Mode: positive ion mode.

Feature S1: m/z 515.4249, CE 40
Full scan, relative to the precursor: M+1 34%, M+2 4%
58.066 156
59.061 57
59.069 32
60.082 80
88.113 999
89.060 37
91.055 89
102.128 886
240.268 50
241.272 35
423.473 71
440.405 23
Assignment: Fragments with one fitting formula: 102.128 C6H16N+, 91.055 C7H7+, 88.113 C5H14N+, 60.082 C3H10N+, 59.061 C2H7N2+, 58.066 C3H8N+. Ranked ion formulas (unconfirmed): C29H59N2O3S+, score 0.09. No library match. RT = 1056 s

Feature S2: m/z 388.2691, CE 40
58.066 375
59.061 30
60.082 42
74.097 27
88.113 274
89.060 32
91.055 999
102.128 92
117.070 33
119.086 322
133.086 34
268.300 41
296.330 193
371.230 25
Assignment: Ranked ion formulas (unconfirmed): C20H38NO6+, score 0.83; C21H42NOS2+, score 0.09. Under C20H38NO6+: fragment formulas: 119.086 C9H11+, 102.128 C6H16N+, 91.055 C7H7+, 88.113 C5H14N+, 60.082 C3H10N+, 58.066 C3H8N+. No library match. The spectrum may be mixed. RT = 1089 s

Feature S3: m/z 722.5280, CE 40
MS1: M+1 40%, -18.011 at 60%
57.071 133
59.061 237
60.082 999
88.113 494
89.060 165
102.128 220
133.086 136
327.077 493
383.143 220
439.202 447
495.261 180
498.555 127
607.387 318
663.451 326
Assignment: Fragments with one fitting formula: 102.128 C6H16N+, 89.060 C4H9O2+, 88.113 C5H14N+, 60.082 C3H10N+, 59.061 C2H7N2+, 57.071 C4H9+. No confident formula. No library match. RT = 1087 s

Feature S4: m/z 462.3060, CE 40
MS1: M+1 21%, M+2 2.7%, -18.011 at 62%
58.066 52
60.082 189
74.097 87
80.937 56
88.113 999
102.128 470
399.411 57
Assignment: Fragments with one fitting formula: 102.128 C6H16N+, 88.113 C5H14N+, 74.097 C4H12N+, 60.082 C3H10N+, 58.066 C3H8N+. Ranked ion formulas (unconfirmed): C23H44NO8+, score 0.70. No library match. RT = 1093 s

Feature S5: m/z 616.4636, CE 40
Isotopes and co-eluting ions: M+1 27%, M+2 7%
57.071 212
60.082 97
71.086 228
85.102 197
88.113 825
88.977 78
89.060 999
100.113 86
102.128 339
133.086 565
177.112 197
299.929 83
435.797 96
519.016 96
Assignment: Tentative composition C30H66NO11+. RT = 1098 s.
Peaks:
57.071 C4H9+
71.086 C5H11+
85.102 C6H13+
89.060 C4H9O2+
133.086 C6H13O3+
177.112 C8H17O4+

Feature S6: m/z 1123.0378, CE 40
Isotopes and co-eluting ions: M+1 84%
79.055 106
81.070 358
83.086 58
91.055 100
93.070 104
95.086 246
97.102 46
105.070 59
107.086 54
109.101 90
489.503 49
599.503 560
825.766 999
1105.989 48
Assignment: Composition C73H136NO6+; not identified further. RT = 1064 s

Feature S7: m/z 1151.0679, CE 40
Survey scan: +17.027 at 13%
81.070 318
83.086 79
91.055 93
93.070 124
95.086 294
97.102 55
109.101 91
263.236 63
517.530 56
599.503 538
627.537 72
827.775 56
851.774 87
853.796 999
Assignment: Tentative composition C75H140NO6+. RT = 1076 s.
Peaks:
81.070 C6H9+
83.086 C6H11+
91.055 C7H7+
93.070 C7H9+
95.086 C7H11+
97.102 C7H13+
109.101 C8H13+
263.236 C18H31O+
853.796 C56H103NO4+•

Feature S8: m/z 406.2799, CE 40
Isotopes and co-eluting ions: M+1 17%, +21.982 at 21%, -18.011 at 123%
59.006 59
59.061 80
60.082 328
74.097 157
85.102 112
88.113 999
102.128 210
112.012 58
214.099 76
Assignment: Fragments with one fitting formula: 102.128 C6H16N+, 88.113 C5H14N+, 85.102 C6H13+, 74.097 C4H12N+, 60.082 C3H10N+. Ranked ion formulas (unconfirmed): C20H40NO7+, score 0.77. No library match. RT = 1083 s

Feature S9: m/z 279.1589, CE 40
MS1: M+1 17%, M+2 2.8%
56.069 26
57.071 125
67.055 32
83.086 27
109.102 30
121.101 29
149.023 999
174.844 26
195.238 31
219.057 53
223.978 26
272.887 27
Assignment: [M+H]+ of C16H22O4; probably Dibutyl phthalate, CCCCOC(=O)c1ccccc1C(=O)OCCCC or a near isomer. Likely class: Benzene and substituted derivatives. RT = 1061 s.
Chance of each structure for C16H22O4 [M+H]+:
Dibutyl phthalate, CCCCOC(=O)c1ccccc1C(=O)OCCCC (0.80)
Diisobutyl phthalate, CC(C)COC(=O)c1ccccc1C(=O)OCC(C)C (0.06)
something else (0.14)
Peaks:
57.071 C4H9+
149.023 C8H5O3+

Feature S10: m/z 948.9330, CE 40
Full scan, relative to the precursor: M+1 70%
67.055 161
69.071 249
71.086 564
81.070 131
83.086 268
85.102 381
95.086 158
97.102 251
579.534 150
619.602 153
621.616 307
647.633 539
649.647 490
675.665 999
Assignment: Tentative composition C61H122NO5+. RT = 1059 s.
Peaks:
67.055 C5H7+
69.071 C5H9+
71.086 C5H11+
81.070 C6H9+
83.086 C6H11+
85.102 C6H13+
95.086 C7H11+
97.102 C7H13+
579.534 C37H71O4+
619.602 C41H79O3+
647.633 C43H83O3+
675.665 C45H87O3+

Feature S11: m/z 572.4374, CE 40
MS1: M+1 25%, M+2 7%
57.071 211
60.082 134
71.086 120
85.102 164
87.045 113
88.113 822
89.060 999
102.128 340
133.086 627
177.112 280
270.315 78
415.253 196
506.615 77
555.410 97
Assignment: Composition C28H62NO10+; not identified further. Likely class: Organooxygen compounds. This scan alone may not settle the call. RT = 1089 s.
Peaks:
57.071 C4H9+
71.086 C5H11+
85.102 C6H13+
87.045 C4H7O2+
89.060 C4H9O2+
133.086 C6H13O3+
177.112 C8H17O4+
270.315 C18H40N+
415.253 C18H39O10+
555.410 C28H59O10+ loss of NH3

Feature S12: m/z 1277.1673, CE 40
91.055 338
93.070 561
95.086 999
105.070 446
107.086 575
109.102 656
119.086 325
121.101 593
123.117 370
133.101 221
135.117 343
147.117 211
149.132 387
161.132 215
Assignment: Fragments with one fitting formula: 161.132 C12H17+, 149.132 C11H17+, 147.117 C11H15+, 135.117 C10H15+, 133.101 C10H13+, 123.117 C9H15+, 121.101 C9H13+, 119.086 C9H11+, 109.102 C8H13+, 107.086 C8H11+, 105.070 C8H9+, 95.086 C7H11+, 93.070 C7H9+, 91.055 C7H7+. No confident formula. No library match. RT = 1060 s

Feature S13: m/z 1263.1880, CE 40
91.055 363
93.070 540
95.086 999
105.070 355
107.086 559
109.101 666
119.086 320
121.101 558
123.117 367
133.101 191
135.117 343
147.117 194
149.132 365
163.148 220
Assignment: Fragments with one fitting formula: 163.148 C12H19+, 149.132 C11H17+, 147.117 C11H15+, 135.117 C10H15+, 133.101 C10H13+, 123.117 C9H15+, 121.101 C9H13+, 119.086 C9H11+, 109.101 C8H13+, 107.086 C8H11+, 105.070 C8H9+, 95.086 C7H11+, 93.070 C7H9+, 91.055 C7H7+. No confident formula. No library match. RT = 1060 s

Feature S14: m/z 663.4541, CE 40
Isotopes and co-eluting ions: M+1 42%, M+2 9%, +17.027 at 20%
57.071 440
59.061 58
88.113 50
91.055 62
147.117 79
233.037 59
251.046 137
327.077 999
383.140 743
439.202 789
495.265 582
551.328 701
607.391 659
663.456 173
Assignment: Neutral losses: C4H8 to 607.391. Fragments with one fitting formula: 147.117 C11H15+, 91.055 C7H7+, 59.061 C2H7N2+, 57.071 C4H9+. No confident formula. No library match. RT = 1062 s

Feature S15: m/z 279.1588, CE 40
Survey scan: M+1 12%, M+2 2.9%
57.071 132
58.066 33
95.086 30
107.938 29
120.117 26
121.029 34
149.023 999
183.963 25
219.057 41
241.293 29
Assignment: [M+H]+ of C16H22O4; probably Dibutyl phthalate, CCCCOC(=O)c1ccccc1C(=O)OCCCC or a near isomer. Likely class: Benzene and substituted derivatives. RT = 1099 s.
Chance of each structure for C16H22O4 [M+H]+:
Dibutyl phthalate, CCCCOC(=O)c1ccccc1C(=O)OCCCC (0.81)
Diisobutyl phthalate, CC(C)COC(=O)c1ccccc1C(=O)OCC(C)C (0.06)
something else (0.13)
Peaks:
57.071 C4H9+
149.023 C8H5O3+

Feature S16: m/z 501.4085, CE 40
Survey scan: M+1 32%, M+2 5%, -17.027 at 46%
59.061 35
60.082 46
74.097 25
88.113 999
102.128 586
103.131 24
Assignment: Tentative composition C24H57N2O8+. This ion alone may not settle the call. RT = 1072 s.
Peaks:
60.082 C3H10N+
88.113 C5H14N+
102.128 C6H16N+

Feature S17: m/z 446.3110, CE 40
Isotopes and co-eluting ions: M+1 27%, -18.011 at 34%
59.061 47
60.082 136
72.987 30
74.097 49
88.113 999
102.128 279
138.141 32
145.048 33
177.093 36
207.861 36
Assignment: Fragments with one fitting formula: 102.128 C6H16N+, 88.113 C5H14N+, 60.082 C3H10N+. No confident formula. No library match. RT = 1063 s

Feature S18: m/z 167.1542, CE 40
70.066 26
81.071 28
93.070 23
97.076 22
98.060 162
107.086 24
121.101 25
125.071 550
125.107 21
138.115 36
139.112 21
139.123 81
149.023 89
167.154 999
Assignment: Tentative composition C10H19N2+. The spectrum may be mixed. RT = 1094 s

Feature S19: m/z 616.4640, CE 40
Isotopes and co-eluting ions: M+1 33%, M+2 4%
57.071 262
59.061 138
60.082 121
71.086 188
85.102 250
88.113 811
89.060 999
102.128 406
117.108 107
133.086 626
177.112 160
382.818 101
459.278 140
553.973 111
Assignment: Tentative composition C30H66NO11+. RT = 1066 s.
Peaks:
57.071 C4H9+
71.086 C5H11+
85.102 C6H13+
89.060 C4H9O2+
133.086 C6H13O3+
177.112 C8H17O4+

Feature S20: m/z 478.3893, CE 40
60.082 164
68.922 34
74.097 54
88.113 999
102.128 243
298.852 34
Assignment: Tentative composition C29H52NO4+. Likely class: Steroids and steroid derivatives. The spectrum may be mixed. RT = 1100 s.
Peaks:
60.082 C3H10N+
74.097 C4H12N+
88.113 C5H14N+
102.128 C6H16N+

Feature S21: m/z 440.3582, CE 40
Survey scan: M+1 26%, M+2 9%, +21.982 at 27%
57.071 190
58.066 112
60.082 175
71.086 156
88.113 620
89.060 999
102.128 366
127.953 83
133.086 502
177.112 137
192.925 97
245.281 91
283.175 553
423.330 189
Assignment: Tentative composition C22H50NO7+. Likely class: Organooxygen compounds. RT = 1074 s.
Peaks:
57.071 C4H9+
71.086 C5H11+
89.060 C4H9O2+
133.086 C6H13O3+
177.112 C8H17O4+
283.175 C12H27O7+
423.330 C22H47O7+ loss of NH3

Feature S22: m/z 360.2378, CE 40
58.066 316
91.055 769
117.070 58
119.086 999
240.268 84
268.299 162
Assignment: Tentative composition C18H34NO6+. The call may need more than this one scan. The spectrum may be mixed. RT = 1063 s.
Peaks:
58.066 C3H8N+
91.055 C7H7+
117.070 C9H9+
119.086 C9H11+

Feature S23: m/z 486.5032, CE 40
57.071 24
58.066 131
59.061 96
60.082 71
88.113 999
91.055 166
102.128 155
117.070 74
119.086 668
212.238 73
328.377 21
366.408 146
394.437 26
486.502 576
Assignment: Ranked ion formulas (unconfirmed): C34H64N+, score 0.87. Under C34H64N+: fragments: 366.408 C25H52N+, 212.238 C14H30N+, 119.086 C9H11+, 117.070 C9H9+, 102.128 C6H16N+, 91.055 C7H7+, 88.113 C5H14N+, 60.082 C3H10N+, 58.066 C3H8N+. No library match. The spectrum may be mixed. RT = 1075 s

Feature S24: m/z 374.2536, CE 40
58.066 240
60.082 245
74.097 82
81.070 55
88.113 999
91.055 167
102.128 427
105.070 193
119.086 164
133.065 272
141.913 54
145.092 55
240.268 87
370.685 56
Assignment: Tentative composition C19H36NO6+. The spectrum may be mixed. RT = 1059 s.
Peaks:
58.066 C3H8N+
60.082 C3H10N+
74.097 C4H12N+
81.070 C6H9+
88.113 C5H14N+
91.055 C7H7+
102.128 C6H16N+
105.070 C8H9+
119.086 C9H11+
133.065 C9H9O+

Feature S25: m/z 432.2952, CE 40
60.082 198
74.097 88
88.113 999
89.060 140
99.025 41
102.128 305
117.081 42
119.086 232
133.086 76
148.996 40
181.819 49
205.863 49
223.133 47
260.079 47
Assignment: Ranked ion formulas (unconfirmed): C22H42NO7+, score 0.75. Under C22H42NO7+: peaks explained: 223.133 C13H19O3+, 133.086 C6H13O3+, 119.086 C9H11+, 102.128 C6H16N+, 89.060 C4H9O2+, 88.113 C5H14N+, 74.097 C4H12N+, 60.082 C3H10N+. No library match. The spectrum may be mixed. RT = 1064 s

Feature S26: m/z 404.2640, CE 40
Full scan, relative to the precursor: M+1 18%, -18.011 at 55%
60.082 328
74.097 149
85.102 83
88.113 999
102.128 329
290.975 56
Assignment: Fragments with one fitting formula: 102.128 C6H16N+, 88.113 C5H14N+, 85.102 C6H13+, 74.097 C4H12N+, 60.082 C3H10N+. Ranked ion formulas (unconfirmed): C20H38NO7+, score 0.86. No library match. RT = 1086 s

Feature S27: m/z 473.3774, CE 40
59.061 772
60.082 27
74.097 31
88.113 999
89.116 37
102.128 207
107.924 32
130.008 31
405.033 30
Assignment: Fragments with one fitting formula: 102.128 C6H16N+, 88.113 C5H14N+, 59.061 C2H7N2+. Ranked ion formulas (unconfirmed): C26H53N2O3S+, score 0.24. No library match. The spectrum may be mixed. RT = 1082 s

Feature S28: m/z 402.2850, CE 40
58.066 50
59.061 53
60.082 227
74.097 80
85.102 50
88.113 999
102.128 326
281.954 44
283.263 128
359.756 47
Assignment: Tentative composition C21H40NO6+. The spectrum may be mixed. RT = 1083 s.
Peaks:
58.066 C3H8N+
60.082 C3H10N+
74.097 C4H12N+
85.102 C6H13+
88.113 C5H14N+
102.128 C6H16N+
283.263 C18H35O2+

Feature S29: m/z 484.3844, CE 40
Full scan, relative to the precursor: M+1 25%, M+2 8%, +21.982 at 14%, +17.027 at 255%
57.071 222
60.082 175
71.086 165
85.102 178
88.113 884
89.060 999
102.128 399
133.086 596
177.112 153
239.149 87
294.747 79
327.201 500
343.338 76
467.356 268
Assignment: Tentative composition C24H54NO8+. Likely class: Organooxygen compounds. RT = 1101 s.
Peaks:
57.071 C4H9+
71.086 C5H11+
85.102 C6H13+
89.060 C4H9O2+
133.086 C6H13O3+
177.112 C8H17O4+
239.149 C10H23O6+
327.201 C14H31O8+

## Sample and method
Sample origin: Mus musculus
Mass spectrometer: Thermo Q Exactive Plus Orbitrap
Study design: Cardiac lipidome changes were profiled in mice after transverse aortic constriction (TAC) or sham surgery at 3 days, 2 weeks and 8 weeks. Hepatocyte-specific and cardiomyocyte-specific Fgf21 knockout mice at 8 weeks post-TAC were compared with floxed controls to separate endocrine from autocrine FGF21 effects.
Method: positive ion mode, reversed phase C18
Treatment: sham surgery (control)
Genotype: Fgf21 floxed control (wild type)
Time: 3 days post-surgery
Material: heart
Project: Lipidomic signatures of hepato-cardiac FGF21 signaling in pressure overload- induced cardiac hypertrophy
